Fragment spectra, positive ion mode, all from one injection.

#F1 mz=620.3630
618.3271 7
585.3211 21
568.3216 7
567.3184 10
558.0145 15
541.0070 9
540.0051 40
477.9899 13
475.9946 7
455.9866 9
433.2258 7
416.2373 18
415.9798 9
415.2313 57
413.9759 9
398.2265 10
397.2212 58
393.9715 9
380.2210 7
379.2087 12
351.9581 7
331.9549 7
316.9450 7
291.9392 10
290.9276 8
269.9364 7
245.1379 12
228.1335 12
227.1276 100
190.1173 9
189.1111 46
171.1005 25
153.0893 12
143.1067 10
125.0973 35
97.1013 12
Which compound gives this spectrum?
Tentative composition C30H54NO12+. RT 5.3 min.
Fragment ions: 567.3184 C30H47O10+ (2 H2O + NH3 lost) | 433.2258 C17H37O12+ | 415.2313 C21H35O8+ | 397.2212 C21H33O7+ | 245.1379 C12H21O5+ | 227.1276 C12H19O4+ | 189.1111 C9H17O4+ | 143.1067 C8H15O2+ | 97.1013 C7H13+

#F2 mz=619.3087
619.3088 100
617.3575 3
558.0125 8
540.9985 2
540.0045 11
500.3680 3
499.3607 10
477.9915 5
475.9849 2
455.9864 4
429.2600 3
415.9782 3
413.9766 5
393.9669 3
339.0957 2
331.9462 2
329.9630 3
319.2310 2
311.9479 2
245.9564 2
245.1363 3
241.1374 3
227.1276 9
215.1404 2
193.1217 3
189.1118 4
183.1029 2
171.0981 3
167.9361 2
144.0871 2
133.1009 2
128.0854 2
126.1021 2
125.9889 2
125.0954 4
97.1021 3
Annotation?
Small ions: 133.1009 C10H13+, 126.1021 C6H12N3+, 97.1021 C7H13+. No formula scored well. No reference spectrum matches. RT 5.9 min.

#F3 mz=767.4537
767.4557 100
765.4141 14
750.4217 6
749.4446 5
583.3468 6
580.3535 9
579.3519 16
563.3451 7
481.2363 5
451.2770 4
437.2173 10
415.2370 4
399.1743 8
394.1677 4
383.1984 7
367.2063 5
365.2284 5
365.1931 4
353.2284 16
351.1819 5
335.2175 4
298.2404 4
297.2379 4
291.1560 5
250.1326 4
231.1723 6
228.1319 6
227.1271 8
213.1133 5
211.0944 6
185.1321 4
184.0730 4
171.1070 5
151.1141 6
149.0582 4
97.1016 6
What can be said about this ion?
Tentative composition C39H68NaO13+. This ion alone may not settle the call. (p = 0.71). RT 5.6 min.
Fragment ions: 767.4557 precursor | 749.4446 C39H66NaO12+ (H2O lost) | 563.3451 C28H51O11+ | 367.2063 C27H27O+ | 365.1931 C18H30NaO6+ | 351.1819 C19H27O6+ | 335.2175 C18H32NaO4+ | 291.1560 C15H24NaO4+ | 231.1723 C14H24NaO+ | 227.1271 C12H19O4+ | 213.1133 C11H17O4+ | 211.0944 C9H16NaO4+ | 185.1321 C14H17+ | 184.0730 C9H12O4+• | 149.0582 C7H10NaO2+ | 97.1016 C7H13+

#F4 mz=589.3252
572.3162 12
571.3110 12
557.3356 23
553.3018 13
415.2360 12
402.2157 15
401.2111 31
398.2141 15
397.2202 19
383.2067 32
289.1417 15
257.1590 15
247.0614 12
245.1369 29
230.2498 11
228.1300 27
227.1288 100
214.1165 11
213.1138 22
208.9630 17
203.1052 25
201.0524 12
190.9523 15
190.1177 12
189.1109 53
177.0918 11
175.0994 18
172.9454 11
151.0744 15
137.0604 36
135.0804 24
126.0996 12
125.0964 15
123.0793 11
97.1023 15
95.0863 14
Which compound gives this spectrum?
Small ions: 95.0863 C7H11+. No formula scored well. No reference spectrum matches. RT 5.2 min.

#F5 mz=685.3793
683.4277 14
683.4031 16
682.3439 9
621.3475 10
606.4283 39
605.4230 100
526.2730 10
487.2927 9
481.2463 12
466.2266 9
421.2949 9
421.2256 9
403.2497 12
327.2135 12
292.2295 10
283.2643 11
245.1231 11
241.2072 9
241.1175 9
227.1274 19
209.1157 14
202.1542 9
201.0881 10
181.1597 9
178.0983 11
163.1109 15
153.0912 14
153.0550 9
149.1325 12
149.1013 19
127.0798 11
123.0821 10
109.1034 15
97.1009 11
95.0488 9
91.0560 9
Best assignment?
Likely formula C30H62O13S ([M+Na]+, ion C30H62NaO13S+). This scan alone may not settle the call. (p = 0.72). RT 5.9 min.
Chance of each structure for C30H62O13S [M+Na]+: 0.34 CCCCCCCCCCCCOCCOCCOCCOCCOCCOCCOCCOCCOCCOS(=O)(=O)O | 0.66 none of these
Fragment ions: 605.4230 C30H62NaO10+ (SO3 lost) | 487.2927 C22H47O9S+ | 481.2463 C20H42NaO9S+ | 421.2256 C18H38NaO7S+ | 403.2497 C19H40NaO5S+ | 227.1274 C12H19O4+ | 181.1597 C12H21O+ | 178.0983 C11H14O2+• | 163.1109 C11H15O+ | 153.0912 C9H13O2+ | 153.0550 C8H9O3+ | 149.1325 C11H17+ | 97.1009 C7H13+ | 95.0488 C6H7O+

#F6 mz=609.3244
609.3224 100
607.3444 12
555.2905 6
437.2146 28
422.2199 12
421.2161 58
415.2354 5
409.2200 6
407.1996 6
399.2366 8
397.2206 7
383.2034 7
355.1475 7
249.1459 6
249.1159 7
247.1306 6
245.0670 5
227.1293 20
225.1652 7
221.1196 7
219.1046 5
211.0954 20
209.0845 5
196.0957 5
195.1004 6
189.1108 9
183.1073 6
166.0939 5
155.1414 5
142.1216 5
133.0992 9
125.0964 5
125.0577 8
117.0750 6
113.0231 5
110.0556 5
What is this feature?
Tentative composition C30H50NaO11+. This ion alone may not settle the call. (p = 0.83). RT 5.6 min.
Fragment ions: 609.3224 precursor | 415.2354 C21H35O8+ | 383.2034 C18H32NaO7+ | 249.1459 C13H22NaO3+ | 247.1306 C13H20NaO3+ | 245.0670 C10H13O7+ | 227.1293 C12H19O4+ | 225.1652 C17H21+ | 125.0964 C8H13O+ | 125.0577 C5H10NaO2+ | 113.0231 C5H5O3+

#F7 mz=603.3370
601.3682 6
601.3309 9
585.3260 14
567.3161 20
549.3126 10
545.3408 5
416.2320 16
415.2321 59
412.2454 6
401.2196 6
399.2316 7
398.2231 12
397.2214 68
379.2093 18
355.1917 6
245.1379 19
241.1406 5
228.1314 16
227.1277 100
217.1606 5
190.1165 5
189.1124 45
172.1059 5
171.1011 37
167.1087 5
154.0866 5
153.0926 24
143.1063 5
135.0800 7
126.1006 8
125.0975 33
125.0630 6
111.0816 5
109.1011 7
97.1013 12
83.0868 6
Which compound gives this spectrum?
Tentative composition C30H51O12+. RT 5.3 min.
Fragment ions: 585.3260 C30H49O11+ (H2O lost) | 567.3161 C30H47O10+ (2 H2O lost) | 415.2321 C21H35O8+ | 401.2196 C20H33O8+ | 397.2214 C21H33O7+ | 379.2093 C21H31O6+ | 245.1379 C12H21O5+ | 227.1277 C12H19O4+ | 189.1124 C9H17O4+ | 171.1011 C9H15O3+ | 143.1063 C8H15O2+ | 135.0800 C9H11O+ | 109.1011 C8H13+ | 97.1013 C7H13+

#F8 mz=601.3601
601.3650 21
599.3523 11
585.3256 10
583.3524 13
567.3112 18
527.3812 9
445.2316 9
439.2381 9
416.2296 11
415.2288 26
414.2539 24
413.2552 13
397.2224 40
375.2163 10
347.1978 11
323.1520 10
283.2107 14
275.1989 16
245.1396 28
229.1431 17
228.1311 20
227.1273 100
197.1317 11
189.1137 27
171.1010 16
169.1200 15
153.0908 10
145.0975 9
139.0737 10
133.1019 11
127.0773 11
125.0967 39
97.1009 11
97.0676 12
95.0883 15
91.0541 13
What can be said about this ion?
Mass differences fit H2O to 583.3524. Small ions: 133.1019 C10H13+, 125.0967 C8H13O+, 97.1009 C7H13+, 91.0541 C7H7+. No formula scored well. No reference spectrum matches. RT 5.6 min.

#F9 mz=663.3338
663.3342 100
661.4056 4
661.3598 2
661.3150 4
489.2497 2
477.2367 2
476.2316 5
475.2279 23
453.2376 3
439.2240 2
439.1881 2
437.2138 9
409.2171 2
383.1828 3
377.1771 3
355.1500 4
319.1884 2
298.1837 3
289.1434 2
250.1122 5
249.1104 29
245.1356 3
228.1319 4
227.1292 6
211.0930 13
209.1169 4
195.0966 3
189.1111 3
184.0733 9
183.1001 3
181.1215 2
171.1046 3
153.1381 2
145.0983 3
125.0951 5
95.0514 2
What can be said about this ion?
Likely formula C33H52O12 ([M+Na]+, ion C33H52NaO12+). This ion alone may not settle the call. (p = 0.72). RT 5.5 min.
Fragment ions: 663.3342 precursor | 489.2497 C27H37O8+ | 475.2279 C24H36NaO8+ | 437.2138 C21H34NaO8+ | 383.1828 C21H28NaO5+ | 377.1771 C15H30NaO9+ | 319.1884 C17H28NaO4+ | 289.1434 C17H21O4+ | 249.1104 C12H18NaO4+ | 245.1356 C10H22NaO5+ | 227.1292 C12H19O4+ | 211.0930 C9H16NaO4+ | 209.1169 C12H17O3+ | 189.1111 C9H17O4+ | 184.0733 C9H12O4+• | 183.1001 C8H16NaO3+ | 181.1215 C11H17O2+ | 125.0951 C8H13O+

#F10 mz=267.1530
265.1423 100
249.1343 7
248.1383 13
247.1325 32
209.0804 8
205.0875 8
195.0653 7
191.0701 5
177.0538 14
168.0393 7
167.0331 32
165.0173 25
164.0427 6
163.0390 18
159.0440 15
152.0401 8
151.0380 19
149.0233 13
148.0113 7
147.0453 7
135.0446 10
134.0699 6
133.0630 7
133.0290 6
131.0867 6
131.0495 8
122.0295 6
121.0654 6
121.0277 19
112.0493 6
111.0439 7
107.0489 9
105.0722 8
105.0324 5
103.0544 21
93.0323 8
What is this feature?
Small ions: 121.0654 C8H9O+, 103.0544 C8H7+. No formula scored well. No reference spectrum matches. RT 5.8 min.

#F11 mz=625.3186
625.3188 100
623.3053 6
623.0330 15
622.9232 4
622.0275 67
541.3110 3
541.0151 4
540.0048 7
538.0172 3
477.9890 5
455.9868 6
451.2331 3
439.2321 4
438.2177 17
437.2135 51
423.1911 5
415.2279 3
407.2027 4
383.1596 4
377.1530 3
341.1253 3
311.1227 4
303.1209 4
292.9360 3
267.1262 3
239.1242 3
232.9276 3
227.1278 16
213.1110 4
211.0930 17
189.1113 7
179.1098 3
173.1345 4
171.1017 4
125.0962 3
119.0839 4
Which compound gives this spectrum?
Ion formula C30H50NaO12+; adduct and structure open. RT 5.3 min.

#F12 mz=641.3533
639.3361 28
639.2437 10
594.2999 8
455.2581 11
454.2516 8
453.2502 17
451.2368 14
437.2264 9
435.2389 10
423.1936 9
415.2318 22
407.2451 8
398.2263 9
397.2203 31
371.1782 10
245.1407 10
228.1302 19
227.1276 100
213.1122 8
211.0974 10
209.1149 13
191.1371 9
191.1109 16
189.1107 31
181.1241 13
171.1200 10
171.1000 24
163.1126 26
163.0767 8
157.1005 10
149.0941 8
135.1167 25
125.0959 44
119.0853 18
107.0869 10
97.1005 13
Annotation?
Likely formula C33H52O12 ([M+H]+, ion C33H53O12+). This scan alone may not settle the call. (p = 0.80). RT 5.6 min.
Fragment ions: 453.2502 C24H37O8+ | 435.2389 C24H35O7+ | 415.2318 C21H35O8+ | 407.2451 C23H35O6+ | 397.2203 C21H33O7+ | 227.1276 C12H19O4+ | 213.1122 C11H17O4+ | 211.0974 C11H15O4+ | 163.1126 C11H15O+ | 157.1005 C12H13+ | 135.1167 C10H15+ | 125.0959 C8H13O+ | 119.0853 C9H11+ | 97.1005 C7H13+

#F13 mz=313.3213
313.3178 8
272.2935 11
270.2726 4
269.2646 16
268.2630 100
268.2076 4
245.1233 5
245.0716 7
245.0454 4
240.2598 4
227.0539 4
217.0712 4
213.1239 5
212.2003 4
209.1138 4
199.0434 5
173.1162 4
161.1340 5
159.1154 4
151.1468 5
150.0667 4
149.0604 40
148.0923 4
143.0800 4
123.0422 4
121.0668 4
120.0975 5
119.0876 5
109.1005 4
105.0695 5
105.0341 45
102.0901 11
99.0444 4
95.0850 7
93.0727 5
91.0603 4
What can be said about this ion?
Likely formula C19H40N2O ([M+H]+, ion C19H41N2O+). RT 5.3 min.

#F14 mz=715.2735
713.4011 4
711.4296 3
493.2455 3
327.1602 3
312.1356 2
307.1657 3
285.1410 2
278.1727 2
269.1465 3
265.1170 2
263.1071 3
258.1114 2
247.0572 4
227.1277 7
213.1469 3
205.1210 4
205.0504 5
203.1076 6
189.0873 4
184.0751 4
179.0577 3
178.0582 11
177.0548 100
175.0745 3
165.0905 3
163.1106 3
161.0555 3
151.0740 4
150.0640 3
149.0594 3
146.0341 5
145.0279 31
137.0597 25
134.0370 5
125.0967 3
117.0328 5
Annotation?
Likely formula C40H42O12 ([M+H]+, ion C40H43O12+). (p = 0.84). RT 5.2 min.
Chance of each structure for C40H42O12 [M+H]+: 0.30 COc1cc(C=CC(=O)OCC(Cc2ccc(O)c(OC)c2)C(COC(=O)C=Cc2ccc(O)c(OC)c2)Cc2ccc(O)c(OC)c2)ccc1O | 0.05 COc1ccc(C=CC(=O)OCC(Cc2ccc(O)c(OC)c2)C(COC(=O)C=Cc2ccc(O)c(OC)c2)Cc2ccc(O)c(OC)c2)cc1O | 0.03 COc1ccc(CC(COC(=O)C=Cc2ccc(O)c(OC)c2)C(COC(=O)C=Cc2ccc(O)c(OC)c2)Cc2ccc(O)c(OC)c2)cc1O (in silico) | 0.62 none of these
Fragment ions: 227.1277 C12H19O4+ | 205.0504 C11H9O4+ | 203.1076 C13H15O2+ | 177.0548 C10H9O3+ | 145.0279 C9H5O2+ | 137.0597 C8H9O2+ | 117.0328 C8H5O+

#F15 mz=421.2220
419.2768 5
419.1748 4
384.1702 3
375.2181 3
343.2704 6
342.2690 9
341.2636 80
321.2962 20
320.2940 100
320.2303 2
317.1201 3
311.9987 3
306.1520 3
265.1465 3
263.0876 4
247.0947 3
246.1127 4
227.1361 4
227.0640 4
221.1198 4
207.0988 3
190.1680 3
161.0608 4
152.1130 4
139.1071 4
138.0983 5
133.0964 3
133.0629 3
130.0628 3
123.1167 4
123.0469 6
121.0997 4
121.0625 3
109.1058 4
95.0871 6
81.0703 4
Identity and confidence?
Tentative composition C18H38NaO7S+. Much of the strong signal is not assigned to this ion. RT 5.8 min.

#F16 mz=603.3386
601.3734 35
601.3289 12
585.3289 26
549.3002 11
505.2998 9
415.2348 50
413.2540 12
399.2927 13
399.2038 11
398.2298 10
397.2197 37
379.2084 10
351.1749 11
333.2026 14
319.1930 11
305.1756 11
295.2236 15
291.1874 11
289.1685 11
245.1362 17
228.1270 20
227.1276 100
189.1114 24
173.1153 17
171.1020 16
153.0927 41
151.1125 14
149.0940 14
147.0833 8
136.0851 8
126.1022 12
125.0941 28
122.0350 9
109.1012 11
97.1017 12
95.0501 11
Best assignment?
Tentative composition C30H51O12+. This scan alone may not settle the call. (p = 0.81). RT 5.6 min.
Fragment ions: 585.3289 C30H49O11+ (H2O lost) | 505.2998 C25H45O10+ (C5H6O2 lost) | 415.2348 C21H35O8+ | 413.2540 C22H37O7+ | 399.2038 C20H31O8+ | 397.2197 C21H33O7+ | 305.1756 C18H25O4+ | 227.1276 C12H19O4+ | 189.1114 C9H17O4+ | 171.1020 C9H15O3+ | 151.1125 C10H15O+ | 109.1012 C8H13+ | 97.1017 C7H13+ | 95.0501 C6H7O+

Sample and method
Source: Homo sapiens
Mass spectrometer: maXis
Sample: side: Left; time: lab visit; treatment: immunosuppressant therapy after organ transplant; method: reverse phase C18, ESI positive, maXis Impact HD; extract: methanol 100%; material: hand skin swab; clinical group: transplant recipients, chronic illness
Title: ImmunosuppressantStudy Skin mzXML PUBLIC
